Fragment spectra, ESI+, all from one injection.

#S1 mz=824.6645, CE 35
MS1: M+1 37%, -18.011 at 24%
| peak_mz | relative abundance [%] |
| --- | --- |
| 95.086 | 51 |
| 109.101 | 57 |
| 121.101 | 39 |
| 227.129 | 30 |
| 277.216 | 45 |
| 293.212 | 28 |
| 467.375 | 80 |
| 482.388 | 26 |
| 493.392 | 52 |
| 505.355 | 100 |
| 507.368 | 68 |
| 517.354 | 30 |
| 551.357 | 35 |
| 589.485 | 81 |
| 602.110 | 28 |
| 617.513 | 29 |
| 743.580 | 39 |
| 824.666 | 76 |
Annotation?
Fragments with one fitting formula: 121.101 C9H13+, 109.101 C8H13+, 95.086 C7H11+. It comes off at 314 s.

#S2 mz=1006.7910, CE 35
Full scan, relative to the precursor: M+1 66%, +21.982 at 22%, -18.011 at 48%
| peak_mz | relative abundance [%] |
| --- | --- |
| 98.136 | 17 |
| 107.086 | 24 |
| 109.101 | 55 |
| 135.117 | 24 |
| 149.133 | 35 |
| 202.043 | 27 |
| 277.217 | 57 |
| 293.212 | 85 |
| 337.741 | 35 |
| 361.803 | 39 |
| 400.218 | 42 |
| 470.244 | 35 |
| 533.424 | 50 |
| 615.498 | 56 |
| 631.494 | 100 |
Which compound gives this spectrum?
Fragments with one fitting formula: 149.133 C11H17+, 135.117 C10H15+, 109.101 C8H13+, 107.086 C8H11+. It comes off at 315 s.

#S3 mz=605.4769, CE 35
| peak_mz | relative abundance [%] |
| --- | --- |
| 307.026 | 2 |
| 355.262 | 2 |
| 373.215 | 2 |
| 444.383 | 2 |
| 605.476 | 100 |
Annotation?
Tentative composition C37H65O6+. A better scan would help confirm this. It comes off at 315 s.

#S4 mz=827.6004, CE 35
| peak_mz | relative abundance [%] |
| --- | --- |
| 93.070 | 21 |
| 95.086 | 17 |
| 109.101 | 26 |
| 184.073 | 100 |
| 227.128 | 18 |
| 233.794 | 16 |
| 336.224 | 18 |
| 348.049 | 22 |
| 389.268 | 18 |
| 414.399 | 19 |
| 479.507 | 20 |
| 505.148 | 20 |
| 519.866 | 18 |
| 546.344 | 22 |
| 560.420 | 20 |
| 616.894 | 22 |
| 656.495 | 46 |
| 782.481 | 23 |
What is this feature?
Probably PC 38:4;O, C46H84NO9P, as [M+H]+. What was isolated is the M+1 isotope of that ion. Estimated probability 0.72. It comes off at 315 s.

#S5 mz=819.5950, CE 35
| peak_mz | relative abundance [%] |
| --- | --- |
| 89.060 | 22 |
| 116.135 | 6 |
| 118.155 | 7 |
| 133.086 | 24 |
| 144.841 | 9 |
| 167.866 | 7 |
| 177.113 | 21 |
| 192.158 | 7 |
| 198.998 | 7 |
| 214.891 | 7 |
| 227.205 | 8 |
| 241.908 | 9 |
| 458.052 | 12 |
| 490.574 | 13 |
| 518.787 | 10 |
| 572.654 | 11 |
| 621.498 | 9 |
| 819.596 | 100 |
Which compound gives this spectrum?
Fragments with one fitting formula: 89.060 C4H9O2+. Possible markers: 89.060 (polyethylene glycol unit). It comes off at 316 s.

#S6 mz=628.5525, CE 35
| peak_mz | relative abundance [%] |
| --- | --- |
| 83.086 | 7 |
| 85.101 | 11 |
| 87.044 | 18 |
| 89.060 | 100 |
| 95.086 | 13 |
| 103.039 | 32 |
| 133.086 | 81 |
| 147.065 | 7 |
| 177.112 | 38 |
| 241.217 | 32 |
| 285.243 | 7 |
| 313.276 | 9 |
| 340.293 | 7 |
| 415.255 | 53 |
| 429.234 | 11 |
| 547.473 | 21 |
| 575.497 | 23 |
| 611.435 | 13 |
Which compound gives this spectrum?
Tentative composition C37H74NO6+. This spectrum alone may not be enough to confirm it. Estimated probability 0.75. The spectrum may be mixed. It comes off at 317 s.
Peaks:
- m/z 83.086 C6H11+
- m/z 85.101 C6H13+
- m/z 87.044 C4H7O2+
- m/z 95.086 C7H11+
- m/z 103.039 C4H7O3+
- m/z 147.065 C6H11O4+
- m/z 241.217 C15H29O2+
- m/z 285.243 C17H33O3+
- m/z 547.473 C35H63O4+

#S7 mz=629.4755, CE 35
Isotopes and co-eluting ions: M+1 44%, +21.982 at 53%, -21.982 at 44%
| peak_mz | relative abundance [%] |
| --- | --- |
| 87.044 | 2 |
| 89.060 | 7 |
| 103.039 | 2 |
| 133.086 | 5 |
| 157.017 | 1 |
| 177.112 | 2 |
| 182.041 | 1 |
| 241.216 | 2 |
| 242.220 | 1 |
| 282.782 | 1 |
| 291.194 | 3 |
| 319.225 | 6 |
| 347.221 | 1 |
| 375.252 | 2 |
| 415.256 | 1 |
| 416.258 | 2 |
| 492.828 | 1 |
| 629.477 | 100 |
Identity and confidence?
Tentative composition C37H66NaO6+. It comes off at 318 s.
Peaks:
- m/z 87.044 C4H7O2+
- m/z 103.039 C4H7O3+
- m/z 241.216 C15H29O2+
- m/z 291.194 C16H28NaO3+
- m/z 319.225 C18H32NaO3+
- m/z 629.477 precursor

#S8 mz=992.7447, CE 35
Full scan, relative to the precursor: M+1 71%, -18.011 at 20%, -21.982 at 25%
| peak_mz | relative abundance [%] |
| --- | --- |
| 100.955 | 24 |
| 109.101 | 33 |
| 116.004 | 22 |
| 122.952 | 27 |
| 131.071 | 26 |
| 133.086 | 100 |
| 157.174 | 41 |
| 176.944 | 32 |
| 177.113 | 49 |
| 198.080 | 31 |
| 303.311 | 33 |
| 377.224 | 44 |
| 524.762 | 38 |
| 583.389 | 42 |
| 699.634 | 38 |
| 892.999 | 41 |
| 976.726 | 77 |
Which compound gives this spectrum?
Fragments with one fitting formula: 131.071 C6H11O3+, 109.101 C8H13+. It comes off at 320 s.

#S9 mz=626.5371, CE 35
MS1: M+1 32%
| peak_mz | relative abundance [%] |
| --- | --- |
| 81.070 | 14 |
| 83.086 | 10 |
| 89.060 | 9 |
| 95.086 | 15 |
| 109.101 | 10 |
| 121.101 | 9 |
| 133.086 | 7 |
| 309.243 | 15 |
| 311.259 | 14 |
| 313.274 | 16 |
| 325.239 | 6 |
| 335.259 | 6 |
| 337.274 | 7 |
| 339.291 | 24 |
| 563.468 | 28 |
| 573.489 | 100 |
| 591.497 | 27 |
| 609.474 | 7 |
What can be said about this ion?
Ion C37H72NO6+, likely [M+NH4]+ of C37H68O6; structure open. Estimated probability 0.97. It comes off at 321 s.
Peaks:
- m/z 81.070 C6H9+
- m/z 83.086 C6H11+
- m/z 95.086 C7H11+
- m/z 109.101 C8H13+
- m/z 121.101 C9H13+
- m/z 309.243 C19H33O3+
- m/z 311.259 C19H35O3+
- m/z 313.274 C19H37O3+
- m/z 325.239 C19H33O4+
- m/z 335.259 C21H35O3+
- m/z 337.274 C21H37O3+
- m/z 339.291 C21H39O3+
- m/z 563.468 C35H63O5+
- m/z 573.489 C37H65O4+
- m/z 591.497 C37H67O5+

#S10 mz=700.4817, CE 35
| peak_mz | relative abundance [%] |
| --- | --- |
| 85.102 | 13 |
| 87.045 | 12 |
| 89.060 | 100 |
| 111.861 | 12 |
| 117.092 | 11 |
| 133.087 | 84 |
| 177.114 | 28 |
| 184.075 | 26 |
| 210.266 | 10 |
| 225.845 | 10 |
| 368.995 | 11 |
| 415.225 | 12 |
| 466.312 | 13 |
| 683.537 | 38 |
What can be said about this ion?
Fragments with one fitting formula: 89.060 C4H9O2+, 87.045 C4H7O2+, 85.102 C6H13+. Possible markers: 89.060 (polyethylene glycol unit). The spectrum may be mixed. It comes off at 323 s.

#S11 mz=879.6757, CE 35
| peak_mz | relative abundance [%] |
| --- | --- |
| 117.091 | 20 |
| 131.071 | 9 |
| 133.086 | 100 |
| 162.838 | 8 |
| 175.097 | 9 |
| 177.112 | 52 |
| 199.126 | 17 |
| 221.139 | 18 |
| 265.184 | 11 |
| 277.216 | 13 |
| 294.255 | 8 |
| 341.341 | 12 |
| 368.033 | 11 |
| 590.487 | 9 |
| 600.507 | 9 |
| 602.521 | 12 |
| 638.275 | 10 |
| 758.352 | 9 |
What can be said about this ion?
Fragments with one fitting formula: 131.071 C6H11O3+, 117.091 C6H13O2+. The spectrum may be mixed. It comes off at 329 s.

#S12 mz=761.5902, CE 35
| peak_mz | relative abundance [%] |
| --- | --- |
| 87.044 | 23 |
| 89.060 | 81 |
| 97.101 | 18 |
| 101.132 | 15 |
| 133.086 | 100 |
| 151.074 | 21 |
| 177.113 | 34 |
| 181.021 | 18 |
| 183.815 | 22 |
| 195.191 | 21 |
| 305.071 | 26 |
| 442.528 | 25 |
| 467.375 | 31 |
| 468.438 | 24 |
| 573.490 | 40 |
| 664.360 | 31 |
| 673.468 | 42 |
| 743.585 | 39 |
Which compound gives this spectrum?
Fragments with one fitting formula: 101.132 C7H17+, 97.101 C7H13+, 89.060 C4H9O2+, 87.044 C4H7O2+. Possible markers: 89.060 (polyethylene glycol unit). The spectrum may be mixed. It comes off at 335 s.

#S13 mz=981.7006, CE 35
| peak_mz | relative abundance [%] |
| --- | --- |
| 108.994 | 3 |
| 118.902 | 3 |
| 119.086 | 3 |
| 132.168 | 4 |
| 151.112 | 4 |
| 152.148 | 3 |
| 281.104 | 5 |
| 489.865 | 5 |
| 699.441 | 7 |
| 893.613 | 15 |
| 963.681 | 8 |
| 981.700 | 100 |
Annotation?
Fragments with one fitting formula: 151.112 C10H15O+, 119.086 C9H11+. The spectrum may be mixed. It comes off at 337 s.

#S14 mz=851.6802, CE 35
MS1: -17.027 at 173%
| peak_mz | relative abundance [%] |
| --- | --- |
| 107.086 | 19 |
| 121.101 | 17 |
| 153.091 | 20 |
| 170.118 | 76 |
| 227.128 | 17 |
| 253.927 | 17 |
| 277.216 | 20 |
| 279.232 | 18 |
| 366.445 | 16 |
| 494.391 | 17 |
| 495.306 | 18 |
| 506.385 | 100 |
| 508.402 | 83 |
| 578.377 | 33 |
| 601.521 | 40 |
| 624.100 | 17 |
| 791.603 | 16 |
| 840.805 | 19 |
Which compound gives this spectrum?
Fragments with one fitting formula: 170.118 C9H16NO2+, 121.101 C9H13+, 107.086 C8H11+. It comes off at 337 s.

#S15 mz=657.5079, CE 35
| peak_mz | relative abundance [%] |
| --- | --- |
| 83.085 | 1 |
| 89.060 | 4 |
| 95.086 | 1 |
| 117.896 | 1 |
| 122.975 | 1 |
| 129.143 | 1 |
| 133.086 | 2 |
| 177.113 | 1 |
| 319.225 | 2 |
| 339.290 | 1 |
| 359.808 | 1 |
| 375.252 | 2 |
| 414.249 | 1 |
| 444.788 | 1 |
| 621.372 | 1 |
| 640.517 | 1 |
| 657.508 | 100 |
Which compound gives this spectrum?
Fragments with one fitting formula: 95.086 C7H11+, 89.060 C4H9O2+, 83.085 C6H11+. Possible markers: 89.060 (polyethylene glycol unit). It comes off at 338 s.

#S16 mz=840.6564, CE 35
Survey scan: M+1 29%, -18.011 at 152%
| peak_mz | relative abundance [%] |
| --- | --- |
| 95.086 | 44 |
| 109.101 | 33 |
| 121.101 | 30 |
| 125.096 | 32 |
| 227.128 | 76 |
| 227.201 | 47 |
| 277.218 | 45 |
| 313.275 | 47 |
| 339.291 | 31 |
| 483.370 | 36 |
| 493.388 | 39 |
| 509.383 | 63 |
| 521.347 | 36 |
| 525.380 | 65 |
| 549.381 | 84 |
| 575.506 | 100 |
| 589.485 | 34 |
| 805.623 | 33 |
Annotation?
Fragments with one fitting formula: 125.096 C8H13O+, 121.101 C9H13+, 109.101 C8H13+, 95.086 C7H11+. It comes off at 341 s.

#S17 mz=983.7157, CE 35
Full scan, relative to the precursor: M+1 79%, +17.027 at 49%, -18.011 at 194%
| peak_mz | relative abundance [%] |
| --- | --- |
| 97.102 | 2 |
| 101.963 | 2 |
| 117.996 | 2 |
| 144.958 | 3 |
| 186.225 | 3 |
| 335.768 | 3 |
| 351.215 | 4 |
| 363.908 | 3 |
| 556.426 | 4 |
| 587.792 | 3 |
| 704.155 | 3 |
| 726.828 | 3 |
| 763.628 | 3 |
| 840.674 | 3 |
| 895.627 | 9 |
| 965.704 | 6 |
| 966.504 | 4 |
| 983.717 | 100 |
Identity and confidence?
Neutral losses: H2O to 965.704. Fragments with one fitting formula: 97.102 C7H13+. It comes off at 343 s.

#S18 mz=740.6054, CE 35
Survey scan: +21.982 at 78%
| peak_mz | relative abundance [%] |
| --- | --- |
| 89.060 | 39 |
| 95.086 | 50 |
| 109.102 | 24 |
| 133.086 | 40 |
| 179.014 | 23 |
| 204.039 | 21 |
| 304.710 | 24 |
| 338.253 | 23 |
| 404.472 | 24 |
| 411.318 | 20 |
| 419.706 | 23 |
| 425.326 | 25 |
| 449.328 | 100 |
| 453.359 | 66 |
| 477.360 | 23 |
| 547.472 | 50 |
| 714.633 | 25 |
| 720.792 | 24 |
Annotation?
Tentative composition C43H82NO8+. It comes off at 345 s.

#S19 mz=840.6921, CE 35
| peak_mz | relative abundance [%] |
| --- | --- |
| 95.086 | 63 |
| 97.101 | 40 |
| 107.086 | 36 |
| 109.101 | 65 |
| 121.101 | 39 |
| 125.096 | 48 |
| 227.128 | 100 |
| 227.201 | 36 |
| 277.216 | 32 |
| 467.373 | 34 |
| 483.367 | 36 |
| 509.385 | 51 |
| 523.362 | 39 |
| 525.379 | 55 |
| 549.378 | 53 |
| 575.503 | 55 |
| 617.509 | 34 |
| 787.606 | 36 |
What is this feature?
Fragments with one fitting formula: 125.096 C8H13O+, 121.101 C9H13+, 109.101 C8H13+, 107.086 C8H11+, 97.101 C7H13+, 95.086 C7H11+. The spectrum may be mixed. It comes off at 345 s.

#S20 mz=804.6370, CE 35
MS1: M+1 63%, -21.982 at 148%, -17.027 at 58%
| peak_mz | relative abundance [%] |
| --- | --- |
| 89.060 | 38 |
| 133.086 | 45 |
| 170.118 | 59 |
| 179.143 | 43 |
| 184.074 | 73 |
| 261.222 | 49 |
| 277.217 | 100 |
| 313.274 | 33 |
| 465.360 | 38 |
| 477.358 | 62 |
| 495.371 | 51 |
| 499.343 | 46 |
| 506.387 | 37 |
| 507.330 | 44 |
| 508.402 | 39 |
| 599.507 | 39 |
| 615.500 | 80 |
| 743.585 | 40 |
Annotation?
Fragments with one fitting formula: 170.118 C9H16NO2+, 89.060 C4H9O2+. Possible markers: 89.060 (polyethylene glycol unit). It comes off at 347 s.

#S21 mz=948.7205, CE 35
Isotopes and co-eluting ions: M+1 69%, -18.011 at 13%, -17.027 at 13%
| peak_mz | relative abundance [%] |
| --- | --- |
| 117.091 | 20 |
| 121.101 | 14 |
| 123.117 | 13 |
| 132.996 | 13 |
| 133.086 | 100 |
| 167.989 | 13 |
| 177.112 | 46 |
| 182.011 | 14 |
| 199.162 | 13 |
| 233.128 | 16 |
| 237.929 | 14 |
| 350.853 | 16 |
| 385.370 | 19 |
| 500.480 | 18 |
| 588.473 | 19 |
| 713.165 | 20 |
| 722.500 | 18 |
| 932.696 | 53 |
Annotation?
Fragments with one fitting formula: 123.117 C9H15+, 121.101 C9H13+, 117.091 C6H13O2+. It comes off at 351 s.

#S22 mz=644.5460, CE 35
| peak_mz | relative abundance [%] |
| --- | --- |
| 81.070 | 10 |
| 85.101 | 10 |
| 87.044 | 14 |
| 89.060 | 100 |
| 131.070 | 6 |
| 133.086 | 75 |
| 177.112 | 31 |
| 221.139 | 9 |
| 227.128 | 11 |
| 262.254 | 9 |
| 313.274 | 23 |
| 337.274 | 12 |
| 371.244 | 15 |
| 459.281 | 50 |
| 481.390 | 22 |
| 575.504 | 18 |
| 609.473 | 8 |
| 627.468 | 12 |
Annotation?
Tentative composition C37H74NO7+. The spectrum may be mixed. It comes off at 354 s.
Peaks:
- m/z 81.070 C6H9+
- m/z 85.101 C6H13+
- m/z 87.044 C4H7O2+
- m/z 131.070 C6H11O3+
- m/z 227.128 C12H19O4+
- m/z 262.254 C18H32N+
- m/z 313.274 C19H37O3+
- m/z 337.274 C21H37O3+

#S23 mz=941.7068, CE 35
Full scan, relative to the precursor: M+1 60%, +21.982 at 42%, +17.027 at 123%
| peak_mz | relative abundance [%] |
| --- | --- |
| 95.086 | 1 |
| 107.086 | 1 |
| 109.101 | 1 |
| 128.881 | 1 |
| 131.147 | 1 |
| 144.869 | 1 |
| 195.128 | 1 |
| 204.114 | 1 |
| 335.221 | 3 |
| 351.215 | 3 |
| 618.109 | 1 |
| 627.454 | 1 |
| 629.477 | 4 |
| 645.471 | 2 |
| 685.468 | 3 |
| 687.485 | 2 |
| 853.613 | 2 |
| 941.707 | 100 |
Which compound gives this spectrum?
Tentative composition C55H98NaO10+. This spectrum alone may not be enough to confirm it. Estimated probability 0.69. It comes off at 355 s.
Peaks:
- m/z 95.086 C7H11+
- m/z 107.086 C8H11+
- m/z 109.101 C8H13+
- m/z 204.114 C13H16O2+•
- m/z 351.215 C18H32NaO5+
- m/z 685.468 C39H66NaO8+
- m/z 687.485 C41H67O8+
- m/z 941.707 precursor

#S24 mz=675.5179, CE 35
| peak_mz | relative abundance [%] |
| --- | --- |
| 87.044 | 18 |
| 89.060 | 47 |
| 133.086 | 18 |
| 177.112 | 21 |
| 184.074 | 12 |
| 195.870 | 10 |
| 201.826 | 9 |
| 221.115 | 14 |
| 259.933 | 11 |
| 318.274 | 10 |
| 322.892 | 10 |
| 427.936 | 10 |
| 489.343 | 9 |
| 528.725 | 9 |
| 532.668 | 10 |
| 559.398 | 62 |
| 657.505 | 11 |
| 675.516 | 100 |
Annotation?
Tentative composition C39H72NaO7+. It comes off at 357 s.
Peaks:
- m/z 87.044 C4H7O2+
- m/z 184.074 C9H12O4+•
- m/z 221.115 C11H18NaO3+
- m/z 559.398 C32H56NaO6+
- m/z 657.505 C39H70NaO6+
- m/z 675.516 precursor

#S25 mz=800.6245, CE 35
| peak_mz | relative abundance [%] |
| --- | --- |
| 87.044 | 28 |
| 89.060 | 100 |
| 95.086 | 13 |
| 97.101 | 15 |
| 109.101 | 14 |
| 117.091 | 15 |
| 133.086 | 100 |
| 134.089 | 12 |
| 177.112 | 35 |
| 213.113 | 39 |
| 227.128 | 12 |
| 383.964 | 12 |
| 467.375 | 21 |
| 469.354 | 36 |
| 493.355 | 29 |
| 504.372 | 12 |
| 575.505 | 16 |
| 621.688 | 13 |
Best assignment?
Fragments with one fitting formula: 117.091 C6H13O2+, 109.101 C8H13+, 97.101 C7H13+, 95.086 C7H11+, 89.060 C4H9O2+, 87.044 C4H7O2+. Possible markers: 89.060 (polyethylene glycol unit). It comes off at 357 s.

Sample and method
Sample origin: Homo sapiens
Mass spectrometer: Obitrap ID-X Tribrid
Time: 2-10 days (fresh, pre-placement)
Material: tibial bone
Clinical group: deceased body donor
Decomposition stage: Fresh
Method: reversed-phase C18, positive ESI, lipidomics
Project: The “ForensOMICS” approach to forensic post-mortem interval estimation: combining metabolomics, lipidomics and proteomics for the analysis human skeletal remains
